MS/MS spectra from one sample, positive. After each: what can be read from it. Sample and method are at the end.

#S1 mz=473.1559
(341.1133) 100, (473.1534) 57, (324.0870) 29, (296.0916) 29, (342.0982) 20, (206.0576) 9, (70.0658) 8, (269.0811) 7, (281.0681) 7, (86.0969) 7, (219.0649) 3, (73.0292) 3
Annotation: No confident match or formula. It comes off at 139 s.

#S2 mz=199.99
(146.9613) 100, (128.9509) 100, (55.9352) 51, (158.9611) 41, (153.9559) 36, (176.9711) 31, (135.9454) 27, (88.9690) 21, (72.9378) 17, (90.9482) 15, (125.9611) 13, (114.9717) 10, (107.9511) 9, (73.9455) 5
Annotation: Likely inorganic or metal-containing ion. It comes off at 138 s.

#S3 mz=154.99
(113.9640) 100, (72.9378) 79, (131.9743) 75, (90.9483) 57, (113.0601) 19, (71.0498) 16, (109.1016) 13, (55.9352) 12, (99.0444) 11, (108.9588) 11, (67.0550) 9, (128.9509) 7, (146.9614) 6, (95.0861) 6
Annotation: Likely inorganic or metal-containing ion. It comes off at 137 s.

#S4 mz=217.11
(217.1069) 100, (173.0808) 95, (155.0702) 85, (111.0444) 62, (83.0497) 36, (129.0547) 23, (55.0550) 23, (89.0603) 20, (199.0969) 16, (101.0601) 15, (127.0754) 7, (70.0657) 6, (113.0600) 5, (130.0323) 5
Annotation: No confident match or formula. It comes off at 137 s.

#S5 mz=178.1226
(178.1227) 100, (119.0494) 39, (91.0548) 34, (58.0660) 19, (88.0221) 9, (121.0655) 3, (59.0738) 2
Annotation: Unknown. It comes off at 139 s.

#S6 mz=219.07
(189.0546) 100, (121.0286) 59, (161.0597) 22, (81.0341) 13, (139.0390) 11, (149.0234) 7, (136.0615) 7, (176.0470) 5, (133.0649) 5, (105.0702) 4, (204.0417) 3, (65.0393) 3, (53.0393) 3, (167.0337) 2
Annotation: Unassigned. It comes off at 135 s.

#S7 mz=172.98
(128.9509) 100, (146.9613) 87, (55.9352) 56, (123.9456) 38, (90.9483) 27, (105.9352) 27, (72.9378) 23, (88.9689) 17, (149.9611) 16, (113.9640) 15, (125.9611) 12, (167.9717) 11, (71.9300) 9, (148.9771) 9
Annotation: Likely inorganic or metal-containing ion. It comes off at 138 s.

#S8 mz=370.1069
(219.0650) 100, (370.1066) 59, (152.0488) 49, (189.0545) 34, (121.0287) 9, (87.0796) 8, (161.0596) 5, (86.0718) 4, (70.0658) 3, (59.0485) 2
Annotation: Unassigned. It comes off at 137 s.

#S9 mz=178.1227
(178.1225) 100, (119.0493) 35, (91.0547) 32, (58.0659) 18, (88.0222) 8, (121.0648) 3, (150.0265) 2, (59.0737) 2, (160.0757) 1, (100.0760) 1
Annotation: Unassigned. It comes off at 137 s.

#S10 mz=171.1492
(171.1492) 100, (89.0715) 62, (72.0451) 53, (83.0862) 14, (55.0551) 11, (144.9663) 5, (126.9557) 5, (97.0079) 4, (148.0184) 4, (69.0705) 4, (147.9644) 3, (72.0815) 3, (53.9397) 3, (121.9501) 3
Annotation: Unassigned. It comes off at 138 s.

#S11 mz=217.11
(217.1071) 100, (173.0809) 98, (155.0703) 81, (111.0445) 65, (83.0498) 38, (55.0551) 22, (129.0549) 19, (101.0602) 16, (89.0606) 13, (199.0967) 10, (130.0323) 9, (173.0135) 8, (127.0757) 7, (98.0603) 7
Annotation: Unassigned. It comes off at 139 s.

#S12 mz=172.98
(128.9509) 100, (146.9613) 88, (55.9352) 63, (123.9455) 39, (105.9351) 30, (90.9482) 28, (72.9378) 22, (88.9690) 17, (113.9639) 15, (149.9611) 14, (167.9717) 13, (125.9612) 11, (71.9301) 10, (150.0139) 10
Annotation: Likely inorganic or metal-containing ion. It comes off at 135 s.

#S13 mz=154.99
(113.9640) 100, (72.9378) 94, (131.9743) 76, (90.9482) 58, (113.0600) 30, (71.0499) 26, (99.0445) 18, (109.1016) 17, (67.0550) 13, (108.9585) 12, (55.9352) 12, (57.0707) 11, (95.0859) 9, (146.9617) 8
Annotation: Likely inorganic or metal-containing ion. It comes off at 135 s.

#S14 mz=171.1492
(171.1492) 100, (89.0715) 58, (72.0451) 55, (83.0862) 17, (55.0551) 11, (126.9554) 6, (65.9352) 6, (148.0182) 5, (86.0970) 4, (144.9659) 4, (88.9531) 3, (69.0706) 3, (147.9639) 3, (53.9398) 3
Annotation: Unknown. It comes off at 134 s.

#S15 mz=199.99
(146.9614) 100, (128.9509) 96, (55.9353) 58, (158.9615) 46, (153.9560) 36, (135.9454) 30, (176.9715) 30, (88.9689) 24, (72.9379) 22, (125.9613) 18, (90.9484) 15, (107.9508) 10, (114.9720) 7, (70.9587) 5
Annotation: Likely inorganic or metal-containing ion. It comes off at 140 s.

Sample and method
Species: Fusarium avenaceum
Mass spectrometer: Q Exactive Plus
Preparation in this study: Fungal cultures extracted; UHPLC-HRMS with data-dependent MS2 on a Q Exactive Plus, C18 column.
Method: UHPLC-HRMS ddMS2 C18 Q Exactive Plus
Study: environmental fungi dataset 01
Keywords: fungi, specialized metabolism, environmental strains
